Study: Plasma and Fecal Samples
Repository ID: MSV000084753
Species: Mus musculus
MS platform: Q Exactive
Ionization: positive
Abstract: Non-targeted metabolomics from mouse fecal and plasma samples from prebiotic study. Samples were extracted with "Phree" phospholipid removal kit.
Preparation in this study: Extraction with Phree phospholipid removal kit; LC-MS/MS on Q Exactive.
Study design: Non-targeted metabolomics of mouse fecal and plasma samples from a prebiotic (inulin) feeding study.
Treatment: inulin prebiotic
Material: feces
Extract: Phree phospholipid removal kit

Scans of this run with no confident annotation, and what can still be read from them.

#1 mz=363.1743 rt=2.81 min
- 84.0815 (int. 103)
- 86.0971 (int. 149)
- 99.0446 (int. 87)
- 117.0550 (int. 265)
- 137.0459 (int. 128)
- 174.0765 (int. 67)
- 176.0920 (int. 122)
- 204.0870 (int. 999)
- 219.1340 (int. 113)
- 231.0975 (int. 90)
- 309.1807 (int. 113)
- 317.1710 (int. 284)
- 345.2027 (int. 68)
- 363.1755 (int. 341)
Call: By mass alone: 117.0550 C5H9O3+, 99.0446 C5H7O2+, 86.0971 C5H12N+, 84.0815 C5H10N+. Formula: undetermined. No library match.

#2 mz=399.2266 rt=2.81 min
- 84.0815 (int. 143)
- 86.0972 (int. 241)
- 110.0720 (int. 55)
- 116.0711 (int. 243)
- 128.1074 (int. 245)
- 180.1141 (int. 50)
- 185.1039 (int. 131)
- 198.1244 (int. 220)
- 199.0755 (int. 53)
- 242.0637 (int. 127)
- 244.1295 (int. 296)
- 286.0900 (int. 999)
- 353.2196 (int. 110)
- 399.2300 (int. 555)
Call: By mass alone: 128.1074 C7H14NO+, 116.0711 C5H10NO2+, 86.0972 C5H12N+, 84.0815 C5H10N+. Commonly read as 86.0972 (leucine or isoleucine immonium), though other structures fit. Formula: undetermined. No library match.

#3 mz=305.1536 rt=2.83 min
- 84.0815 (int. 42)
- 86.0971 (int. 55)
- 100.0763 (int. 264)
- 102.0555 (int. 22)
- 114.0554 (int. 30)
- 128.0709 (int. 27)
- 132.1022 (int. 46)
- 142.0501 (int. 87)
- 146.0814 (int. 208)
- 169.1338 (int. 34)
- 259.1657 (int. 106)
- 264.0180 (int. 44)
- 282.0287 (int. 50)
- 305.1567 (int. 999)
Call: By mass alone: 146.0814 C6H12NO3+, 142.0501 C6H8NO3+, 128.0709 C6H10NO2+, 114.0554 C5H8NO2+, 102.0555 C4H8NO2+, 100.0763 C5H10NO+, 86.0971 C5H12N+, 84.0815 C5H10N+. Commonly read as 86.0971 (leucine or isoleucine immonium), 84.0815 (lysine or pipecolate immonium), though other structures fit. Formula candidates: C13H25N2O4S+ (score 0.36, explains 83%). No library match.
